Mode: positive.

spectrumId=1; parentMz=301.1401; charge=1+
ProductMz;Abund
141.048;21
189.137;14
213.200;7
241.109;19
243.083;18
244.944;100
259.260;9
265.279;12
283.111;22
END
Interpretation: Best ion formula, uncertain: C16H22NaO4+. A better scan would help confirm this. Eluted at 32.5 min.

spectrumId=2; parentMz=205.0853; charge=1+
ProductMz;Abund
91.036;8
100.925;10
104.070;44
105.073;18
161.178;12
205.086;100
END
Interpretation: Ion formula C12H13O3+; adduct and structure open. A better scan would help confirm this. Eluted at 32.4 min.

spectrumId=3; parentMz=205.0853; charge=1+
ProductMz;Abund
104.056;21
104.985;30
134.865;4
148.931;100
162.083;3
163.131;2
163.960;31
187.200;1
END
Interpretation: Ion formula C12H13O3+; adduct and structure open. A better scan would help confirm this. Much of the strong signal is not assigned to this ion. Eluted at 32.4 min.

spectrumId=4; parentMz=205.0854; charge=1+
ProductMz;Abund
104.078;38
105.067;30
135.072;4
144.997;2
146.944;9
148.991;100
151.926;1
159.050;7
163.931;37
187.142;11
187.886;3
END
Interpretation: Best ion formula, uncertain: C12H13O3+. A better scan would help confirm this. Much of the strong signal is not assigned to this ion. Eluted at 32.6 min.

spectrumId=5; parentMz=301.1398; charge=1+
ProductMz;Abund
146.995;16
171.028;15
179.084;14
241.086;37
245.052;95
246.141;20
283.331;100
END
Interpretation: Best ion formula, uncertain: C16H22NaO4+. A better scan would help confirm this. Eluted at 32.0 min.

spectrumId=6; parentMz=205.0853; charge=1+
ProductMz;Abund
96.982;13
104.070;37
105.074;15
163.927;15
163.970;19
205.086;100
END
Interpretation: Best ion formula, uncertain: C12H13O3+. A better scan would help confirm this. Eluted at 32.7 min.

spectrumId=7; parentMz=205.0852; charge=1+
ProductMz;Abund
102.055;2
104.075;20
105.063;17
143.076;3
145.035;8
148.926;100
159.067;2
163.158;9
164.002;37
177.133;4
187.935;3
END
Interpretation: Best ion formula, uncertain: C12H13O3+. A better scan would help confirm this. Much of the strong signal is not assigned to this ion. Eluted at 32.1 min.

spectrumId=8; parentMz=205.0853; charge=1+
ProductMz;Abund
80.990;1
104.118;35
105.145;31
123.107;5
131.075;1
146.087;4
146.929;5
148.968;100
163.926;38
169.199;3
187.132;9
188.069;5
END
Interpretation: Best ion formula, uncertain: C12H13O3+. A better scan would help confirm this. Much of the strong signal is not assigned to this ion. Eluted at 32.0 min.

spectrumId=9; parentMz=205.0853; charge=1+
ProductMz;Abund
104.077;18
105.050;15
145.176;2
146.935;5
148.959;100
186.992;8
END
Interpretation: Best ion formula, uncertain: C12H13O3+. A better scan would help confirm this. Much of the strong signal is not assigned to this ion. Eluted at 32.7 min.

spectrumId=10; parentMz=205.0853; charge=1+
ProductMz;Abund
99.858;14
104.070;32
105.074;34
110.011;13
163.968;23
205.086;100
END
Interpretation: Best ion formula, uncertain: C12H13O3+. A better scan would help confirm this. Eluted at 32.2 min.

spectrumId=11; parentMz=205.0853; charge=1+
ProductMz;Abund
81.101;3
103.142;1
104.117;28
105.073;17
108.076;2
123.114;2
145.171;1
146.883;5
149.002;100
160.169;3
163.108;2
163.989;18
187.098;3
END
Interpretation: Best ion formula, uncertain: C12H13O3+. A better scan would help confirm this. Much of the strong signal is not assigned to this ion. Eluted at 32.3 min.

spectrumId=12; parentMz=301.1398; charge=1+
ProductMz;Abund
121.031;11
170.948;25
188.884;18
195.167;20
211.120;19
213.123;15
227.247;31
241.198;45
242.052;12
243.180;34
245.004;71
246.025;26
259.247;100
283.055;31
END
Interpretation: Best ion formula, uncertain: C16H22NaO4+. A better scan would help confirm this. Eluted at 32.8 min.

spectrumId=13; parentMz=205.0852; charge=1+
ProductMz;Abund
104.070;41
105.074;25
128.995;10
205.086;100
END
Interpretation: Best ion formula, uncertain: C12H13O3+. A better scan would help confirm this. Eluted at 32.1 min.

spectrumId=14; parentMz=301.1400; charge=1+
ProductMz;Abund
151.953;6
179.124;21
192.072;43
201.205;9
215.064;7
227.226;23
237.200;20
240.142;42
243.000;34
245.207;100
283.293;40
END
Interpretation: Best ion formula, uncertain: C16H22NaO4+. A better scan would help confirm this. Eluted at 32.3 min.

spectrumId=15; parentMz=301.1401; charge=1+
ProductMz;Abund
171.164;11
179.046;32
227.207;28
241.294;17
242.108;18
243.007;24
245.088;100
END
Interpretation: Best ion formula, uncertain: C16H22NaO4+. A better scan would help confirm this. Eluted at 31.9 min.

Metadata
Instrument: LTQ Velos ETD
Sample: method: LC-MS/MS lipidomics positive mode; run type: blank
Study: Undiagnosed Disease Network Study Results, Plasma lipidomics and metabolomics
